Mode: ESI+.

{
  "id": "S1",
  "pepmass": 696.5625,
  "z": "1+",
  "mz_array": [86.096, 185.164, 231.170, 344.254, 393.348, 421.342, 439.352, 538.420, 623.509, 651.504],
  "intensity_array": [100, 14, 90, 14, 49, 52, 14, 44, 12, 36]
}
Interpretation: Neutral losses: C2H7N to 651.504. By mass alone: 86.096 C5H12N+. RT 3.3 min. Energy setting: 35.

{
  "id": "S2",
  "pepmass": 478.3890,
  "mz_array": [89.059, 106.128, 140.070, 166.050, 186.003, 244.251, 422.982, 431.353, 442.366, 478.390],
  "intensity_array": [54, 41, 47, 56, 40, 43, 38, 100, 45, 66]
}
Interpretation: Tentative composition C29H52NO4+. A better scan would help confirm this. The spectrum may be mixed. RT 3.3 min. Energy setting: 35.

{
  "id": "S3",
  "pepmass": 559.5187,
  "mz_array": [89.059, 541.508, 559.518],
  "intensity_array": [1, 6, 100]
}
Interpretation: Tentative composition C36H67N2O2+. RT 3.3 min. Energy setting: 35.
Fragment ions: 559.518: C36H67N2O2+ (precursor); 541.508: C36H65N2O+ (loss of H2O)

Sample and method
Organism: Homo sapiens
Mass spectrometer: Obitrap ID-X Tribrid
This injection: material: tibial bone; clinical group: deceased body donor; time: 219 days post-mortem; method: reversed-phase C18, positive ESI, lipidomics; decomposition stage: Skeletonised
Title: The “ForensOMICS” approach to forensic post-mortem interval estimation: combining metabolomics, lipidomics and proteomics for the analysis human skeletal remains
